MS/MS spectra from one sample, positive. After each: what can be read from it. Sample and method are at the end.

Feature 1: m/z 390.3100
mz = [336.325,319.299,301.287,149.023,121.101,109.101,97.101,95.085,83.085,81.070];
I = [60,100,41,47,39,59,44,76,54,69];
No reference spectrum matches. Formula: undetermined. Small ions: 121.101 C9H13+, 109.101 C8H13+, 97.101 C7H13+, 95.085 C7H11+, 83.085 C6H11+, 81.070 C6H9+. Retention 11.1 min.

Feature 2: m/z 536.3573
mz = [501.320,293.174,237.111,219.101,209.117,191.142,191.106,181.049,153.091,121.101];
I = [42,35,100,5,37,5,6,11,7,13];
ann = ["C30H45O6+ (H2O + NH3 lost)","C17H25O4+","C13H17O4+","C13H15O3+","C12H17O3+","C13H19O+","C12H15O2+","C9H9O4+","C9H13O2+","C9H13+"]
C30H50NO7+; most likely C30H46O7 as [M+NH4]+. No structure assigned. (p = 0.83). Retention 10.9 min.

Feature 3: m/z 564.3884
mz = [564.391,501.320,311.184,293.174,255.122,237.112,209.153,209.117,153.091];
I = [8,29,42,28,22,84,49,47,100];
ann = ["precursor","C30H45O6+ (C2H9NO lost)","C17H27O5+","C17H25O4+","C13H19O5+","C13H17O4+","C13H21O2+","C12H17O3+","C9H13O2+"]
C32H54NO7+; most likely C32H50O7 as [M+NH4]+. No structure assigned. (p = 0.86). Retention 11.0 min.

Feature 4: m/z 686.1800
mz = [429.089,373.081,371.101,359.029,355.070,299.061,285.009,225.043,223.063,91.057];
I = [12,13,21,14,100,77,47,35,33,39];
Reads as siloxane background ion. (p = 0.95). Retention 11.0 min.

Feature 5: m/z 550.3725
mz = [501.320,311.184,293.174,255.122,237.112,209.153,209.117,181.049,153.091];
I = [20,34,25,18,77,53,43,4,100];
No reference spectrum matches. Tentative formulas, best first: C31H52NO7+ 0.79. If C31H52NO7+: assigned ions: 501.320 C30H45O6+, 311.184 C17H27O5+, 293.174 C17H25O4+, 255.122 C13H19O5+, 237.112 C13H17O4+, 209.153 C13H21O2+, 209.117 C12H17O3+, 181.049 C9H9O4+, 153.091 C9H13O2+. Retention 11.0 min.

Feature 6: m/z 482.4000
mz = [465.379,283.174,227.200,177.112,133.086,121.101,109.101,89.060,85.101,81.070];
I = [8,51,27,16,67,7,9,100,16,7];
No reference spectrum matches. Formula: undetermined. Small ions: 133.086 C6H13O3+, 121.101 C9H13+, 109.101 C8H13+, 89.060 C4H9O2+, 85.101 C6H13+, 81.070 C6H9+. Possible markers: 133.086 (polyethylene glycol unit), 89.060 (polyethylene glycol unit). Retention 11.0 min.

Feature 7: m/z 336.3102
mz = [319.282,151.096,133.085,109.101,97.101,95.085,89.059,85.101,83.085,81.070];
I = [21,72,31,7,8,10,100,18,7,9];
ann = ["","C6H15O4+","","C8H13+","C7H13+","C7H11+","","C6H13+","C6H11+","C6H9+"]
Likely Triethylene Glycol Monododecyl Ether, CCCCCCCCCCCCOCCOCCOCCO or a close isomer (C18H38O4, [M+NH4]+). Likely class: Organooxygen compounds. (p = 0.71). Retention 10.9 min.
Possible structures for C18H38O4 [M+NH4]+ (probability): Triethylene Glycol Monododecyl Ether, CCCCCCCCCCCCOCCOCCOCCO: 0.71 | 2-[2-[2-(10-methylundecoxy)ethoxy]ethoxy]ethanol, CC(C)CCCCCCCCCOCCOCCOCCO: 0.06 | 2-[2-[2-(3-methylundecoxy)ethoxy]ethoxy]ethanol, CCCCCCCCC(C)CCOCCOCCOCCO: 0.05 | 2-[2-[2-(9-methylundecoxy)ethoxy]ethoxy]ethanol, CCC(C)CCCCCCCCOCCOCCOCCO: 0.04 | 2-[2-[2-(5-methylundecoxy)ethoxy]ethoxy]ethanol, CCCCCCC(C)CCCCOCCOCCOCCO: 0.03 | none of these: 0.11

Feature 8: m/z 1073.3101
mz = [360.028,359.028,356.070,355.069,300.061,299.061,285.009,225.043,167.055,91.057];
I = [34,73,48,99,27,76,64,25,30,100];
Reads as siloxane background ion. (p = 0.95). Retention 11.1 min.

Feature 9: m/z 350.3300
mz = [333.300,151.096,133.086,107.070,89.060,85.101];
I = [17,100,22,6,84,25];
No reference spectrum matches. Formula: undetermined. Small ions: 133.086 C6H13O3+, 107.070 C4H11O3+, 89.060 C4H9O2+, 85.101 C6H13+. Possible markers: 133.086 (polyethylene glycol unit), 89.060 (polyethylene glycol unit). Retention 11.0 min.

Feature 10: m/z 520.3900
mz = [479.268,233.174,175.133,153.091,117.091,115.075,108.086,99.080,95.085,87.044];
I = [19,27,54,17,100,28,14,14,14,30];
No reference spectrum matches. Formula: undetermined. Small ions: 117.091 C6H13O2+, 115.075 C6H11O2+, 99.080 C6H11O+, 95.085 C7H11+, 87.044 C4H7O2+. Retention 10.8 min.

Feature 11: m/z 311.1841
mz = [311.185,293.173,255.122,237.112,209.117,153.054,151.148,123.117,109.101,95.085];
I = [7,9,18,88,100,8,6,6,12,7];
ann = ["precursor","C17H25O4+ (H2O lost)","C13H19O5+ (C4H8 lost)","C13H17O4+ (C4H10O lost)","C12H17O3+","C8H9O3+","C11H19+","C9H15+","C8H13+","C7H11+"]
Ion formula probably C17H27O5+. (p = 0.83). Retention 11.0 min.

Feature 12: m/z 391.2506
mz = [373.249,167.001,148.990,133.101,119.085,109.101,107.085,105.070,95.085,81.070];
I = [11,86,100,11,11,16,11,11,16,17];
ann = ["","C4H7O5S+","C4H5O4S+","C10H13+","C9H11+","C8H13+","C8H11+","C8H9+","C7H11+","C6H9+"]
Ion formula probably C20H39O5S+. Another ion of the same compound would help confirm this. (p = 0.61). Retention 11.0 min.

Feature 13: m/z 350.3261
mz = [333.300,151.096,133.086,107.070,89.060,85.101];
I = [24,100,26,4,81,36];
ann = ["C19H41O4+ (NH3 lost)","C6H15O4+","","C4H11O3+","","C6H13+"]
[M+NH4]+ of C19H40O4; a weak lead is 2-[2-(2-tridecoxyethoxy)ethoxy]ethanol, CCCCCCCCCCCCCOCCOCCOCCO or something close to it. (p = 0.57). Retention 10.9 min.
Possible structures for C19H40O4 [M+NH4]+ (probability): 2-[2-(2-tridecoxyethoxy)ethoxy]ethanol, CCCCCCCCCCCCCOCCOCCOCCO: 0.57 | none of these: 0.43

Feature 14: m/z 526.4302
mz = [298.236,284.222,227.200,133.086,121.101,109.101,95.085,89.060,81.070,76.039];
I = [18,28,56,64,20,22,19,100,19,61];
ann = ["","C16H30NO3+","C14H27O2+","","C9H13+","C8H13+","C7H11+","","C6H9+",""]
Composition C27H60NO8+; not identified further. Likely class: Organooxygen compounds. A better scan would help confirm this. (p = 0.96). Retention 11.1 min.

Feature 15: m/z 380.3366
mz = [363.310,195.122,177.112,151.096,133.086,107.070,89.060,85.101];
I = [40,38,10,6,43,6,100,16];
ann = ["C20H43O5+ (NH3 lost)","C8H19O5+","","C6H15O4+","","C4H11O3+","","C6H13+"]
Likely 3,6,9,12-Tetraoxatetracosan-1-ol, CCCCCCCCCCCCOCCOCCOCCOCCO or a close isomer (C20H42O5, [M+NH4]+). (p = 0.83). Retention 10.9 min.
Possible structures for C20H42O5 [M+NH4]+ (probability): 3,6,9,12-Tetraoxatetracosan-1-ol, CCCCCCCCCCCCOCCOCCOCCOCCO: 0.83 | 2-[2-[2-[2-(3-methylundecoxy)ethoxy]ethoxy]ethoxy]ethanol, CCCCCCCCC(C)CCOCCOCCOCCOCCO: 0.06 | none of these: 0.11

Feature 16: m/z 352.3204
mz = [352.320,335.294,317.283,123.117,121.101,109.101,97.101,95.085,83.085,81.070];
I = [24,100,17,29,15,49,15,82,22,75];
ann = ["precursor","C22H39O2+ (NH3 lost)","C22H37O+ (H2O + NH3 lost)","C9H15+","C9H13+","C8H13+","C7H13+","C7H11+","C6H11+","C6H9+"]
C22H42NO2+; most likely C22H38O2 as [M+NH4]+. No structure assigned. (p = 0.78). Retention 11.0 min.

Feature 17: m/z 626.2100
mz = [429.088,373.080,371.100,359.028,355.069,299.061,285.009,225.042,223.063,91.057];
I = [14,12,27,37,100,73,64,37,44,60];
Reads as siloxane background ion. (p = 0.95). Retention 11.0 min.

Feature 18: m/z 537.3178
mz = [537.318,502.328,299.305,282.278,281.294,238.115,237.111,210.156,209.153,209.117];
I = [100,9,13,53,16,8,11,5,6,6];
Composition C31H46NaO6+; not identified further. Another ion of the same compound would help confirm this. Retention 10.8 min.

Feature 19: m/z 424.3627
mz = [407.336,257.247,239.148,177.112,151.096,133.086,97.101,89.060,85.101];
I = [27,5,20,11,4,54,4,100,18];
ann = ["C22H47O6+ (NH3 lost)","","C10H23O6+","","C6H15O4+","","C7H13+","","C6H13+"]
Likely Laureth-5, CCCCCCCCCCCCOCCOCCOCCOCCOCCO or a close isomer (C22H46O6, [M+NH4]+). (p = 0.82). Retention 10.9 min.
Possible structures for C22H46O6 [M+NH4]+ (probability): Laureth-5, CCCCCCCCCCCCOCCOCCOCCOCCOCCO: 0.82 | none of these: 0.18

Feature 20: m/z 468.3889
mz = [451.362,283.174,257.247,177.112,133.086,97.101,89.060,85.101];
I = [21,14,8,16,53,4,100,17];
ann = ["C24H51O7+ (NH3 lost)","C12H27O7+","C16H33O2+","","","C7H13+","","C6H13+"]
C24H54NO7+; most likely C24H50O7 as [M+NH4]+. No structure assigned. (p = 0.82). Retention 10.9 min.
Possible structures for C24H50O7 [M+NH4]+ (probability): Hexaethylene glycol monododecyl ether, CCCCCCCCCCCCOCCOCCOCCOCCOCCOCCO: 0.38 | CCCCCCCCCCC(C)OCCOCCOCCOCCOCCOCCO (in silico): 0.05 | none of these: 0.57

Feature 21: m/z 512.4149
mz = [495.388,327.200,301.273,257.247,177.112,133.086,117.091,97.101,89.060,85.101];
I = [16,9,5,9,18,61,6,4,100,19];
ann = ["C26H55O8+ (NH3 lost)","C14H31O8+","","C16H33O2+","C8H17O4+","C6H13O3+","C6H13O2+","C7H13+","C4H9O2+","C6H13+"]
Likely Dodecylheptaglycol, CCCCCCCCCCCCOCCOCCOCCOCCOCCOCCOCCO or a close isomer (C26H54O8, [M+NH4]+). (p = 0.70). Retention 10.8 min.
Possible structures for C26H54O8 [M+NH4]+ (probability): Dodecylheptaglycol, CCCCCCCCCCCCOCCOCCOCCOCCOCCOCCOCCO: 0.70 | none of these: 0.30

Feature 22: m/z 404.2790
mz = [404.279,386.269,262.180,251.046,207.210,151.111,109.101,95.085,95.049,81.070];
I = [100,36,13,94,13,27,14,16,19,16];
ann = ["precursor","C24H36NO3+ (H2O lost)","C16H24NO2+","","C15H27+","C10H15O+","C8H13+","C7H11+","C6H7O+","C6H9+"]
Composition C24H38NO4+; not identified further. (p = 0.99). Retention 10.9 min.

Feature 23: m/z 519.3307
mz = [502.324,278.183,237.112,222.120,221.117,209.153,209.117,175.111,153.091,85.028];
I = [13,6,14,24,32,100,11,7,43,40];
ann = ["","","C13H17O4+","","C13H17O3+","C13H21O2+","C12H17O3+","C12H15O+","C9H13O2+","C4H5O2+"]
Ion formula probably C30H47O7+. (p = 0.82). Retention 11.1 min.

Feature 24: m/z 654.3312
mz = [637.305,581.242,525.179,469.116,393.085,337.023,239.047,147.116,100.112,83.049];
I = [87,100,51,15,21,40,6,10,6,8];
ann = ["C33H51O8P2+ (NH3 lost)","C29H43O8P2+ (C4H11N lost)","C25H35O8P2+","C21H27O8P2+","C15H23O8P2+","C11H15O8P2+","C11H12O4P+","C11H15+","","C5H7O+"]
[M+NH4]+ of C33H50O8P2; best candidate, uncertain: CC(C)(C)c1ccc(OP2(=O)OCC3(CO2)COP(=O)(Oc2ccc(C(C)(C)C)cc2C(C)(C)C)OC3)c(C(C)(C)C)c1. (p = 0.65). Retention 11.0 min.
Possible structures for C33H50O8P2 [M+NH4]+ (probability): CC(C)(C)c1ccc(OP2(=O)OCC3(CO2)COP(=O)(Oc2ccc(C(C)(C)C)cc2C(C)(C)C)OC3)c(C(C)(C)C)c1: 0.65 | none of these: 0.35

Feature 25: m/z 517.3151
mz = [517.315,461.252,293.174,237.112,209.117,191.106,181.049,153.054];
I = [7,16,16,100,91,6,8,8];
ann = ["precursor","C26H37O7+ (C4H8 lost)","C17H25O4+","C13H17O4+","C12H17O3+","C12H15O2+","C9H9O4+","C8H9O3+"]
C30H45O7+; most likely C30H44O7 as [M+H]+. No structure assigned. (p = 0.72). Retention 11.0 min.

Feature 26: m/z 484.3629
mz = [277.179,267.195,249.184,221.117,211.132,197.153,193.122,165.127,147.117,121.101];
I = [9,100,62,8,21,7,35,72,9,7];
ann = ["","C16H27O3+","C16H25O2+","C13H17O3+","C12H19O3+","C12H21O2+","C12H17O2+","C11H17O+","C11H15+","C9H13+"]
C27H50NO6+; most likely C27H46O6 as [M+NH4]+. No structure assigned. (p = 0.88). Retention 11.0 min.

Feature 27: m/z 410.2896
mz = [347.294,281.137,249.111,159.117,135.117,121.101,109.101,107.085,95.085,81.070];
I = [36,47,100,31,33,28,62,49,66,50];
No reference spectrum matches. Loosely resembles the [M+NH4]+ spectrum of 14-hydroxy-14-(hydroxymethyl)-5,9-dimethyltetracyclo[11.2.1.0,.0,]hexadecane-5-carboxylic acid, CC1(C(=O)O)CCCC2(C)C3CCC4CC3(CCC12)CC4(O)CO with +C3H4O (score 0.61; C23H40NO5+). Tentative formulas, best first: C23H40NO5+ 0.57. If C23H40NO5+: fragments: 159.117 C12H15+, 135.117 C10H15+, 121.101 C9H13+, 109.101 C8H13+, 107.085 C8H11+, 95.085 C7H11+, 81.070 C6H9+. Retention 11.1 min.

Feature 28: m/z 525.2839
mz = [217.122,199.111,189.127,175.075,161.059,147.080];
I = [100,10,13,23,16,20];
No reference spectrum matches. Tentative formulas, best first: C31H41O7+ 0.89. If C31H41O7+: assigned ions: 217.122 C14H17O2+, 199.111 C14H15O+, 189.127 C13H17O+, 175.075 C11H11O2+, 161.059 C10H9O2+, 147.080 C10H11O+. Retention 11.0 min.

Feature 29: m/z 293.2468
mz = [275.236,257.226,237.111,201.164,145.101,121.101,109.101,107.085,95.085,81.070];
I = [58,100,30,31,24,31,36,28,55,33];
ann = ["C19H31O+ (H2O lost)","C19H29+ (2 H2O lost)","","","C11H13+","C9H13+","C8H13+","C8H11+","C7H11+","C6H9+"]
C19H33O2+; most likely C19H32O2 as [M+H]+. No structure assigned. (p = 0.83). Retention 10.8 min.

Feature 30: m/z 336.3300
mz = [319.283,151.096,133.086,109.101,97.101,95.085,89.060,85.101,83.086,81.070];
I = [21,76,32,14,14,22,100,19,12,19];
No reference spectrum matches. Formula: undetermined. Small ions: 133.086 C6H13O3+, 109.101 C8H13+, 97.101 C7H13+, 95.085 C7H11+, 89.060 C4H9O2+, 85.101 C6H13+, 83.086 C6H11+, 81.070 C6H9+. Possible markers: 133.086 (polyethylene glycol unit), 89.060 (polyethylene glycol unit). Retention 10.9 min.
